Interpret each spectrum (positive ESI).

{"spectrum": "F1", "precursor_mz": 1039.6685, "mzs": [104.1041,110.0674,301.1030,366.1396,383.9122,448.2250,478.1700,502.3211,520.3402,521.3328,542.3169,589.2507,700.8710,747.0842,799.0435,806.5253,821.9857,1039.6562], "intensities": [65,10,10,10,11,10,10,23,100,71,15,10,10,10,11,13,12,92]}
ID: Best ion formula, uncertain: C52H101N2O14P2+. A better scan would help confirm this. Some main peaks are unassigned, so the spectrum may be mixed. tR 882 s.

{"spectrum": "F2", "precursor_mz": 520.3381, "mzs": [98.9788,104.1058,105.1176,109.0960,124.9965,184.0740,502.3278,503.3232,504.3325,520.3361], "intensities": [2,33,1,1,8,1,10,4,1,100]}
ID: Tentatively the lipid LPC 18:2 (C26H50NO7P, [M+H]+). Estimated probability 0.65. tR 883 s.
Annotated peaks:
104.1058 C5H14NO+
502.3278 C26H49NO6P+
520.3361 precursor

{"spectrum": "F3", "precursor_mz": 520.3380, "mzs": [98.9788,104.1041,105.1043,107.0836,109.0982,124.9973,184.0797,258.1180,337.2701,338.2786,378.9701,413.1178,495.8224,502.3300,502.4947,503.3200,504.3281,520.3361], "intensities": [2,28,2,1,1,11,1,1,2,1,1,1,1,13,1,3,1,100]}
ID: Ion formula C26H51NO7P+; adduct and structure open. tR 886 s.

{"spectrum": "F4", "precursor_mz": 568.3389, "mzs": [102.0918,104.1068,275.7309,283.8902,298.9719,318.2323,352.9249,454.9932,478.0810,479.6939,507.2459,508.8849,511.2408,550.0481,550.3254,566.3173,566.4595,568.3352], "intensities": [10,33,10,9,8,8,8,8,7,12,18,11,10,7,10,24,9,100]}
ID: Best ion formula, uncertain: C30H51NO7P+. A better scan would help confirm this. tR 887 s.

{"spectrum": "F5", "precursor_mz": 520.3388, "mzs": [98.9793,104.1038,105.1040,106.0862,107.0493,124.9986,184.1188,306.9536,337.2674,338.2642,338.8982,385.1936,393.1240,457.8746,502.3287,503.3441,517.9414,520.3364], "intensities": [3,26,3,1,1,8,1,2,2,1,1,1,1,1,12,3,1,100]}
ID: Ion formula C26H51NO7P+; adduct and structure open. tR 888 s.

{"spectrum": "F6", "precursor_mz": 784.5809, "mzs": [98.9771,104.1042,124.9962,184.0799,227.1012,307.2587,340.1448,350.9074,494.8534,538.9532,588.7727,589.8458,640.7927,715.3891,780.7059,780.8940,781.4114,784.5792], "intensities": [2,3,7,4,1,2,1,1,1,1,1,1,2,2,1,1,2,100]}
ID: Best ion formula, uncertain: C44H83NO8P+. tR 891 s.

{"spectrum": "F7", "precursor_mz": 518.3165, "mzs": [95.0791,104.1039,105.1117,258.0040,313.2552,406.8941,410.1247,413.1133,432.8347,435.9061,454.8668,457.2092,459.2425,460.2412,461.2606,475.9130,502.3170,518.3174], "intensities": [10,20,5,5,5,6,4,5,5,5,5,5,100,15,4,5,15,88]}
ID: Likely the lipid LPC 16:0 (C24H50NO7P, [M+Na]+). Estimated probability 0.90. tR 897 s.
Annotated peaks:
459.2425 C21H41NaO7P+
460.2412 C20H40NNaO7P+
461.2606 C21H43NaO7P+
518.3174 precursor

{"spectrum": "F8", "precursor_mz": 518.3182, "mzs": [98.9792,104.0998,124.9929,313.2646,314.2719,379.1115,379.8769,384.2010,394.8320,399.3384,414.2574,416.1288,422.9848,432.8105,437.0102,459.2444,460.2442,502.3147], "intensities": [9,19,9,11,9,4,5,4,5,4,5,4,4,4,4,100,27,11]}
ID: Likely the lipid LPC 16:0 (C24H50NO7P, [M+Na]+). A better scan would help confirm this. Estimated probability 0.84. tR 900 s.
Annotated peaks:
459.2444 C21H41NaO7P+
460.2442 C20H40NNaO7P+

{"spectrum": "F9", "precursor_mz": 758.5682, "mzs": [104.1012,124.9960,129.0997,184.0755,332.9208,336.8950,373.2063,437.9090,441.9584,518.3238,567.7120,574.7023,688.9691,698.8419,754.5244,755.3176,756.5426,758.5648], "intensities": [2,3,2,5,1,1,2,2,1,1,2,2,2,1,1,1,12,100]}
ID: Best ion formula, uncertain: C42H81NO8P+. tR 903 s.

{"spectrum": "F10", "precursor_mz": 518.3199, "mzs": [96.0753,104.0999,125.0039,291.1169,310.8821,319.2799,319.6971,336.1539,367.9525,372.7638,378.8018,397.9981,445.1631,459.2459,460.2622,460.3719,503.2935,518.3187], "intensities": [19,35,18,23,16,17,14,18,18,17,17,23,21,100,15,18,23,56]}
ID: Tentatively the lipid LPC 16:0 (C24H50NO7P, [M+Na]+). tR 906 s.

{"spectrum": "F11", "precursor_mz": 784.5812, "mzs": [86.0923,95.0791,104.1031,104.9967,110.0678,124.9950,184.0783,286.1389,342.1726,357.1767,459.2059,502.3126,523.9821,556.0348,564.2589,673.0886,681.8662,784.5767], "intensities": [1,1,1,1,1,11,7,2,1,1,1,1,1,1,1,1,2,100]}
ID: Best ion formula, uncertain: C44H83NO8P+. tR 910 s.

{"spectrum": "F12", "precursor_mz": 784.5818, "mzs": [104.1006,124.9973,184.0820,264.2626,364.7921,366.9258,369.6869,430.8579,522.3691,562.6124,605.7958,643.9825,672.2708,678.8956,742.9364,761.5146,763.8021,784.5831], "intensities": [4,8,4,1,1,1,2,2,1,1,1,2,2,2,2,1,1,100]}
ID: Best ion formula, uncertain: C44H83NO8P+. tR 912 s.

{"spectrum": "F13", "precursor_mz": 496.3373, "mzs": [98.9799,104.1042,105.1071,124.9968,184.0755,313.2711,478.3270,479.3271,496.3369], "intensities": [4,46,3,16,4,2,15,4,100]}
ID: Ion formula C24H51NO7P+; adduct and structure open. tR 915 s.

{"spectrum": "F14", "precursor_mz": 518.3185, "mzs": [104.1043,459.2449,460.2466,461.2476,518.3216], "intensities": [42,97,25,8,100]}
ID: Likely the lipid LPC 16:0 (C24H50NO7P, [M+Na]+). Estimated probability 0.76. tR 916 s.
Annotated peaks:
459.2449 C21H41NaO7P+
518.3216 precursor

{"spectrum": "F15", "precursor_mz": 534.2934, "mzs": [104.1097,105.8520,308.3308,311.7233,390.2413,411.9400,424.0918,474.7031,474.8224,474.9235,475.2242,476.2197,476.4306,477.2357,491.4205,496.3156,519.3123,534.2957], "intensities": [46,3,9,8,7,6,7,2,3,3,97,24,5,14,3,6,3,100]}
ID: Tentatively the lipid LPC 16:0 (C24H50NO7P, [M+K]+). This ion alone may not settle the call. Estimated probability 0.65. tR 918 s.
Annotated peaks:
308.3308 C21H42N+
475.2242 C21H41KO7P+
476.2197 C20H40KNO7P+
477.2357 C21H43KO7P+
534.2957 precursor

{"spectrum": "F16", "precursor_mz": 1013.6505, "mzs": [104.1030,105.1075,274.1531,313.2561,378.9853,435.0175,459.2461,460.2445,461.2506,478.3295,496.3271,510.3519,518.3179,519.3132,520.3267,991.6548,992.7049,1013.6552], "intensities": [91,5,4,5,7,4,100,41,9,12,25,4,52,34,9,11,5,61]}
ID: Likely the lipid LPC 16:0 (C24H50NO7P, [2M+Na]+). This ion alone may not settle the call. Estimated probability 0.71. tR 919 s.

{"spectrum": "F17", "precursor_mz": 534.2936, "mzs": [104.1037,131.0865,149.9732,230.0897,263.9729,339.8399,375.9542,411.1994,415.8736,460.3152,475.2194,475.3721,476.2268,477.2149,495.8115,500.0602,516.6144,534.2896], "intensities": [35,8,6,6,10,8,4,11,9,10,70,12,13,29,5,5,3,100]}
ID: Best ion formula, uncertain: C24H50KNO7P+. This ion alone may not settle the call. tR 923 s.

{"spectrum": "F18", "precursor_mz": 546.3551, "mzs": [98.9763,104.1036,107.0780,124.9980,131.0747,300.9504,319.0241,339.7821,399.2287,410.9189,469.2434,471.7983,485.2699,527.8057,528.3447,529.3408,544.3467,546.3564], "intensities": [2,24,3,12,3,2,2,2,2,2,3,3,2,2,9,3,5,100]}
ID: Best ion formula, uncertain: C28H53NO7P+. tR 925 s.

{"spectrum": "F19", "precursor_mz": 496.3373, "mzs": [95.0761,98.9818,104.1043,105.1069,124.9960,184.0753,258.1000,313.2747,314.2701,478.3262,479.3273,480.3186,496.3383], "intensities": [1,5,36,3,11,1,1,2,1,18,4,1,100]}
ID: Ion formula C24H51NO7P+; adduct and structure open. tR 931 s.

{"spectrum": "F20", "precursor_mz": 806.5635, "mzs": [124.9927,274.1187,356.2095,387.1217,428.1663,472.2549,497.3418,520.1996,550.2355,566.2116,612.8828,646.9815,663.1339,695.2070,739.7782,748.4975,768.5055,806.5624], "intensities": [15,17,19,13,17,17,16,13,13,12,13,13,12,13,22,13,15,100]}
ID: Best ion formula, uncertain: C44H82NNaO8P+. This ion alone may not settle the call. tR 936 s.

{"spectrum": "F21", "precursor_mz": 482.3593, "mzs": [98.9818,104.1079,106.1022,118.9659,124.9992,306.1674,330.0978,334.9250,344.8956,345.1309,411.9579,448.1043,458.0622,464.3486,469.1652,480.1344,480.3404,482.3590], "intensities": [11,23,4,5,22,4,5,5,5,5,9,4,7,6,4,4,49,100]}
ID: Losses from the precursor: H2O to 464.3486. Small ions: 104.1079 C5H14NO+. Formula candidates: C24H53NO6P+ 0.45. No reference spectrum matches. tR 955 s.

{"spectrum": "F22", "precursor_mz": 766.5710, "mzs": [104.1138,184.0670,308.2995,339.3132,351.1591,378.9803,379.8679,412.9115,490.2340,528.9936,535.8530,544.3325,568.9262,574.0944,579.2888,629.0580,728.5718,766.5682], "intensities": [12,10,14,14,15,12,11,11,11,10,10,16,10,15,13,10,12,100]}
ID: Best ion formula, uncertain: C44H81NO7P+. tR 966 s.

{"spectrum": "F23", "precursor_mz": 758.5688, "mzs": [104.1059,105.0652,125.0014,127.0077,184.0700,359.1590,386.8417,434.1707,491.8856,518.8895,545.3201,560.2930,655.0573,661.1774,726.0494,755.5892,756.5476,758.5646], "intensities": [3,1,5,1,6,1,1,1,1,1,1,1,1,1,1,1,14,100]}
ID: Best ion formula, uncertain: C42H81NO8P+. tR 967 s.

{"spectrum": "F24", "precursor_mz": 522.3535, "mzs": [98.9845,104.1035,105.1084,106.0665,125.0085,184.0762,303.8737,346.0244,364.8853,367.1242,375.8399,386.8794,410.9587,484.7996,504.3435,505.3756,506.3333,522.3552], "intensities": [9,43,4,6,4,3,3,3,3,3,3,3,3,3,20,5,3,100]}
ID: Ion formula C26H53NO7P+; adduct and structure open. tR 967 s.

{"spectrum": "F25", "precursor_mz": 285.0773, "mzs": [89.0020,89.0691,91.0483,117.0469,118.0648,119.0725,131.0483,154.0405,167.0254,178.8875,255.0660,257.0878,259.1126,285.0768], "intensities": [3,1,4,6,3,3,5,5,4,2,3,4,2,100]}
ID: Best ion formula, uncertain: C16H14ClN2O+. Estimated probability 0.61. tR 968 s.
Annotated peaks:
118.0648 C8H8N+
131.0483 C9H7O+
154.0405 C8H9ClN+
167.0254 C9H8ClO+
255.0660 C15H12ClN2+
285.0768 precursor

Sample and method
Sample origin: Homo sapiens
MS platform: micrOTOF-Q II
Preparation in this study: Venous blood extracted with acetonitrile-methanol (1:1); reverse phase C18 LC, electrospray positive mode on a micrOTOF-Q II.
Clinical group: COVID-19 (SARS-CoV-2), hospitalized
Method: reverse phase C18, ESI positive, micrOTOF-Q II
Material: blood
Extract: acetonitrile-methanol (1:1)
Study: Randomized clinical trial for the treatment of moderate to severe cases of the disease caused by the new coronavirus-2019 with chloroquine and placebo versus chloroquine and colchicine
